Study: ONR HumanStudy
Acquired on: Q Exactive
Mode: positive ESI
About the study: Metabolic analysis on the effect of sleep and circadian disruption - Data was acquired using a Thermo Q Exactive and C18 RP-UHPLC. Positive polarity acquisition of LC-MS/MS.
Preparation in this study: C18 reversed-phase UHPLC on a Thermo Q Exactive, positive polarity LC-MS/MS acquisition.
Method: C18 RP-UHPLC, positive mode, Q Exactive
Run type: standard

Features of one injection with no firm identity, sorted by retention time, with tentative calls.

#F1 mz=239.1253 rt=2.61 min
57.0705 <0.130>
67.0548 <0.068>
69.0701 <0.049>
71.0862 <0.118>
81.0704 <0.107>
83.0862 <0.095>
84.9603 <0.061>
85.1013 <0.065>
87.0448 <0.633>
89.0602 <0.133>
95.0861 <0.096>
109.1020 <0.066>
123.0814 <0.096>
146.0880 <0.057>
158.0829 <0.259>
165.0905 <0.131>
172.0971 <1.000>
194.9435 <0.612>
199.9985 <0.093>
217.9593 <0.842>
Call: Ion formula probably C13H19O4+. This spectrum alone may not be enough to confirm it. Some main peaks are unassigned, so the spectrum may be mixed.

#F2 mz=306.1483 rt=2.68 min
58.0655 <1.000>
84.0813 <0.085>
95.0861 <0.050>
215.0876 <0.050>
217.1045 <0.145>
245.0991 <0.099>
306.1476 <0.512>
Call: Ion formula probably C20H20NO2+.
Peak formulas, by exact mass: 306.1476 precursor | 215.0876 C17H11+ loss of C3H9NO2 | 95.0861 C7H11+ | 84.0813 C5H10N+ | 58.0655 C3H8N+

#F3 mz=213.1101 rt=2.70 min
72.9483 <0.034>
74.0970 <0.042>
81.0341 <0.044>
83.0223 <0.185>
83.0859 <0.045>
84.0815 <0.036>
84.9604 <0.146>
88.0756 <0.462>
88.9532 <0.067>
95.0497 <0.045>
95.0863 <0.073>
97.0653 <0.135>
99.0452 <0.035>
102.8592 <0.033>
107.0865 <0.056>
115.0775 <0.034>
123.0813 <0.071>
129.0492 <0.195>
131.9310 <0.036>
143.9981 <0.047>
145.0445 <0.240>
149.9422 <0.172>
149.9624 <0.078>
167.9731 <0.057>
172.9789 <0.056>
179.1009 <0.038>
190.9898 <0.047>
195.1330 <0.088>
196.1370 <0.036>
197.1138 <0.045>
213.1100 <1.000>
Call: Ion formula probably C11H17O4+. This scan alone may not settle the call.
